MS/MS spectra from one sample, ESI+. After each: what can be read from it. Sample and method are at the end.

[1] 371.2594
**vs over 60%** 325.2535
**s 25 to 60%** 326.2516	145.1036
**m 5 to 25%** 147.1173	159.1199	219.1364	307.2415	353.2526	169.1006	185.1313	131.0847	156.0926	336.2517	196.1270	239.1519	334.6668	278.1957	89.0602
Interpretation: Losses from the precursor: CH2O2 to 325.2535, CH2O2 + H2O to 307.2415. Fragments with one fitting formula: 169.1006 C13H13+, 147.1173 C11H15+, 131.0847 C10H11+, 89.0602 C4H9O2+. No formula scored well. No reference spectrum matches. Retention time: 5.2 min.

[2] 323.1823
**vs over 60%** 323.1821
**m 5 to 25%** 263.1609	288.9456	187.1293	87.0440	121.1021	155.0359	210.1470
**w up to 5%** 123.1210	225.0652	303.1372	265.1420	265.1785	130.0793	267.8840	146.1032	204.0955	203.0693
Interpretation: Ion formula probably C16H28NaO5+. A better scan would help confirm this. Retention time: 5.3 min.

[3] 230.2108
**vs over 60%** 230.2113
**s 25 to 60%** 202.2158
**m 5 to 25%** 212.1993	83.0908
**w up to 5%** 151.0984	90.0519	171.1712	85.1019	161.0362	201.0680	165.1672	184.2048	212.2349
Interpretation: Likely formula C13H27NO2 ([M+H]+, ion C13H28NO2+). Confidence 0.72. Retention time: 5.3 min.
Peak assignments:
230.2113 C13H28NO2+ (precursor)
212.1993 C13H26NO+
202.2158 C12H28NO+
184.2048 C12H26N+
85.1019 C6H13+

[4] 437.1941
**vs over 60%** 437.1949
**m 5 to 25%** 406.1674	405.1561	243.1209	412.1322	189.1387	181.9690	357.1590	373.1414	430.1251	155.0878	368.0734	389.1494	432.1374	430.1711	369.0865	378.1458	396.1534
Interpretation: Ion formula probably C24H30NaO6+. A better scan would help confirm this. Retention time: 5.3 min.

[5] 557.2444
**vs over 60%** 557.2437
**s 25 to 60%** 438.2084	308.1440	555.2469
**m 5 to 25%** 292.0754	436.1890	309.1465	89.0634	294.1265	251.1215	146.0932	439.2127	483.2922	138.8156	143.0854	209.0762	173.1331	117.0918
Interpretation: Ion formula probably C33H34FN2O5+. Confidence 0.60. Retention time: 5.3 min.
Peak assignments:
557.2437 C33H34FN2O5+ (precursor)
251.1215 C18H16F+
209.0762 C15H10F+
Structure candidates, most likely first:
CC(C)c1c(C(=O)Nc2ccccc2)c(-c2ccccc2)c(-c2ccc(F)cc2)n1CCC(O)CC(=O)CC(=O)O as [M+H]+: 8%
CC(C)C1(C(=O)Nc2ccccc2)C(=O)N(CCC(O)CC(O)CC(=O)O)C(c2ccc(F)cc2)=C1c1ccccc1 as [M+H-H2O]+: 5%
CC(C)c1c(C(=O)Nc2ccccc2)c(-c2cccc(O)c2)c(-c2ccc(F)cc2)n1CCC1CC(O)CC(=O)O1 as [M+H]+ (in silico): 3%
CC(C)c1c(C(=O)Nc2ccccc2)c(-c2cccc(O)c2)c(-c2ccc(F)cc2)n1CCC(O)CC=CC(=O)O as [M+H]+ (in silico): 3%
other: 81%

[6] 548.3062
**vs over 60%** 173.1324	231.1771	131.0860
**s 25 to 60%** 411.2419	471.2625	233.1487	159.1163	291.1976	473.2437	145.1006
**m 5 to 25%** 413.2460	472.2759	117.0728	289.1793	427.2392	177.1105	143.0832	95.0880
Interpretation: Ion formula probably C26H46NO11+. A better scan would help confirm this. Confidence 0.71. Retention time: 5.2 min.
Peak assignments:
472.2759 C20H42NO11+
411.2419 C25H33NO4+•
291.1976 C21H25N+•
289.1793 C18H25O3+
173.1324 C13H17+
159.1163 C12H15+
145.1006 C11H13+
131.0860 C10H11+

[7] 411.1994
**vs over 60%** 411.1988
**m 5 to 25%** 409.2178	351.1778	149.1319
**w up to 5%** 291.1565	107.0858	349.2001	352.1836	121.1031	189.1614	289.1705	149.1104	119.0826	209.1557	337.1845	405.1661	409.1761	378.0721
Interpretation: Likely formula C19H32O8 ([M+Na]+, ion C19H32NaO8+). Confidence 0.86. Retention time: 5.3 min.
Peak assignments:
411.1988 C19H32NaO8+ (precursor)
351.1778 C17H28NaO6+
337.1845 C15H29O8+
291.1565 C15H24NaO4+
149.1319 C11H17+
107.0858 C8H11+

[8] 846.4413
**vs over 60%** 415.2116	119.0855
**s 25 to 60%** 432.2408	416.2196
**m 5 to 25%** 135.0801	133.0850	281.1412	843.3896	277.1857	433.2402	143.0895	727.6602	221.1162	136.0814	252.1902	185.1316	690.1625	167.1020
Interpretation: Fragments with one fitting formula: 119.0855 C9H11+. No formula scored well. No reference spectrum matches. Retention time: 5.3 min.

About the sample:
Sample origin: Homo sapiens
Mass spectrometer: maXis impact HD
Study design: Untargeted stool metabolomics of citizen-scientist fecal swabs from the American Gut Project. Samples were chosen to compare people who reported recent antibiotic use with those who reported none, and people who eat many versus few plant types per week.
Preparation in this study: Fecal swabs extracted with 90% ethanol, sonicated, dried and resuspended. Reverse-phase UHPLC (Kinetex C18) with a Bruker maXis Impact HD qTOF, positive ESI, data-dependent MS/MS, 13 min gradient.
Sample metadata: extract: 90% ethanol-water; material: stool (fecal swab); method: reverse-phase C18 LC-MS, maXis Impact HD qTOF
Data set: American Gut Phase 1 - Metabolomics
Repository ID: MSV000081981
